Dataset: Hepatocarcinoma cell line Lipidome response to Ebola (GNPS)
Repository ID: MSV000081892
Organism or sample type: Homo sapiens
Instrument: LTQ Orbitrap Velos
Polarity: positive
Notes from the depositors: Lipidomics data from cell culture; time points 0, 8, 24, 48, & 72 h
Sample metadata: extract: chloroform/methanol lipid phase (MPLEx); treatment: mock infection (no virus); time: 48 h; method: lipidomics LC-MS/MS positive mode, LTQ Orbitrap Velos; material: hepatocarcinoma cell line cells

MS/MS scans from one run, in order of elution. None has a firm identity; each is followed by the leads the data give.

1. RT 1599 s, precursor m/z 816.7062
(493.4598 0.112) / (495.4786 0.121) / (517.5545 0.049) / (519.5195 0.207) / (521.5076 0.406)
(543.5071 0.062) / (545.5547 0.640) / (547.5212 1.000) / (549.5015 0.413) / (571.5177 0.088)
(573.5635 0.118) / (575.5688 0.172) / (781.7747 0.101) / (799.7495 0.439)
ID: Best ion formula, uncertain: C51H94NO6+.

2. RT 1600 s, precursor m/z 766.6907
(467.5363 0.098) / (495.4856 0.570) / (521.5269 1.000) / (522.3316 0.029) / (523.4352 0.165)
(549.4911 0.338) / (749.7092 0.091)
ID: The ion is C47H92NO6+.

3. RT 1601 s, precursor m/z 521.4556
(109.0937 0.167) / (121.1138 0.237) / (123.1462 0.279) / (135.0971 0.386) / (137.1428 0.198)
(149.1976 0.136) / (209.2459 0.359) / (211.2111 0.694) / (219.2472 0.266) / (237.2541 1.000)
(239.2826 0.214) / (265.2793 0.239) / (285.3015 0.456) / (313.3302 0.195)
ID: Best ion formula, uncertain: C33H61O4+. A better scan would help confirm this. Much of the strong signal is not assigned to this ion.

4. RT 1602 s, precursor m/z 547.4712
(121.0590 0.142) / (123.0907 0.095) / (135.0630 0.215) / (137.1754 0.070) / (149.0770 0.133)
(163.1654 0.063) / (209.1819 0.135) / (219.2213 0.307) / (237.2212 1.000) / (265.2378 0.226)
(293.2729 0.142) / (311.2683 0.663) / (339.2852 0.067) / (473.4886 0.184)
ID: Best ion formula, uncertain: C35H63O4+. Much of the strong signal is not assigned to this ion.

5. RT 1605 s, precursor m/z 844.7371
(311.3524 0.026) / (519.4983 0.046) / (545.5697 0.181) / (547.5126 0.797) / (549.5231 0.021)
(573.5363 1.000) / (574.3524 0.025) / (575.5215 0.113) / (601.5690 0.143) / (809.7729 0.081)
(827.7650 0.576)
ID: The ion is C53H98NO6+. A better scan would help confirm this.

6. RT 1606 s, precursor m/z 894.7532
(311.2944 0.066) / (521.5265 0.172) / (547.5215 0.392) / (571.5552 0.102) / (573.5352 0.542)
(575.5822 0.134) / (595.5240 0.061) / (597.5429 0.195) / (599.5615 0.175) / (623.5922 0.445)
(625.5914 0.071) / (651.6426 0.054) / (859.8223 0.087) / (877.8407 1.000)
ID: Best ion formula, uncertain: C57H100NO6+.

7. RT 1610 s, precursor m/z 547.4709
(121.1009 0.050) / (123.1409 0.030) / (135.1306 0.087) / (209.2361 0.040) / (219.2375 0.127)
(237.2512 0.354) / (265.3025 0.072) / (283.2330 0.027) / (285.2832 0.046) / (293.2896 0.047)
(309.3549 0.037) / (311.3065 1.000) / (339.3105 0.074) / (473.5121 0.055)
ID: Best ion formula, uncertain: C35H63O4+. A better scan would help confirm this. Much of the strong signal is not assigned to this ion.

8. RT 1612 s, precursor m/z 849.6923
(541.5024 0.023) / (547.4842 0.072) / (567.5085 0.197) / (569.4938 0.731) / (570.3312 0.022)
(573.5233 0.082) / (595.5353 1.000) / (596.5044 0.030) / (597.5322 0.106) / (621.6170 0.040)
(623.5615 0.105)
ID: Best ion formula, uncertain: C53H94NaO6+. A better scan would help confirm this.

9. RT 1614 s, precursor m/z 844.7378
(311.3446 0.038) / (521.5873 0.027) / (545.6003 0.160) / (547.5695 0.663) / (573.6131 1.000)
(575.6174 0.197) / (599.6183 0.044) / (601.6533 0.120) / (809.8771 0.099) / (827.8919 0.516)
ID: Best ion formula, uncertain: C53H98NO6+.

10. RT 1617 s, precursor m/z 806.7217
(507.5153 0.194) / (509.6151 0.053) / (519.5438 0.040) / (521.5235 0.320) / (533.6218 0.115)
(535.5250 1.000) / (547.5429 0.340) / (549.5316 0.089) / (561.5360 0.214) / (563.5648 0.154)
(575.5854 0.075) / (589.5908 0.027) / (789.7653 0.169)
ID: The ion is C50H96NO6+. A better scan would help confirm this.

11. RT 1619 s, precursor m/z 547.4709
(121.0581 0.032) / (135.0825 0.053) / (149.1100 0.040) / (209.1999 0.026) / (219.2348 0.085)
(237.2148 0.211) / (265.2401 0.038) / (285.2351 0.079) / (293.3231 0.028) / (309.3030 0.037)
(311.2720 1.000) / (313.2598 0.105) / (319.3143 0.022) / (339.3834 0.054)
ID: The ion is C35H63O4+. A better scan would help confirm this. Much of the strong signal is not assigned to this ion.

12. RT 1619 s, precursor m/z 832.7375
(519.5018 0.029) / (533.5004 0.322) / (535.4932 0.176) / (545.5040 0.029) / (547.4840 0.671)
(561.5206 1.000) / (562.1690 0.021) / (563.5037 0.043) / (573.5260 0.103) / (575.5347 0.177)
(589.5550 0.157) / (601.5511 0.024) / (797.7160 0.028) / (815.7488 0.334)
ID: Best ion formula, uncertain: C52H98NO6+.

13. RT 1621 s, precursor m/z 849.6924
(311.2587 0.027) C19H35O3+ / (545.4572 0.028) C35H61O4+ / (547.4727 0.060) C35H63O4+ / (549.4875 0.023) / (567.4391 0.039)
(569.4550 0.081) / (571.4718 0.037) / (573.4883 0.091) C37H65O4+ / (575.5040 0.029) C37H67O4+ / (593.4554 0.028) C37H62NaO4+
(595.4706 0.145) / (597.4860 0.033) / (621.4863 0.028) C39H66NaO4+ / (849.6943 1.000) precursor
ID: Best ion formula, uncertain: C53H94NaO6+.

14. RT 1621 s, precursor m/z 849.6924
(543.5277 0.172) / (547.5421 0.051) C35H72NaO2+ / (549.5447 0.030) / (567.5329 0.252) C36H71O4+ / (569.5364 0.589)
(571.5464 0.198) C39H71O2+ / (573.5786 0.069) / (575.5780 0.034) / (593.5558 0.194) / (595.5468 1.000) C41H71O2+
(597.5744 0.264) / (621.5755 0.198) / (623.5867 0.088)
ID: Best ion formula, uncertain: C53H94NaO6+.

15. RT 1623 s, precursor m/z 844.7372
(261.2636 0.039) / (311.3064 0.075) / (521.5093 0.639) C38H65+ / (545.5131 0.201) C33H69O5+ / (547.5338 0.832)
(549.5137 0.939) / (571.5328 0.168) C38H69NO2+• / (573.5473 1.000) C35H73O5+ / (575.5392 0.706) C38H71O3+ / (599.5336 0.143)
(601.5724 0.115) / (603.5576 0.046) C36H75O6+ / (809.7711 0.174) / (827.7829 0.772)
ID: Best ion formula, uncertain: C53H98NO6+. A better scan would help confirm this. Estimated probability 0.72.
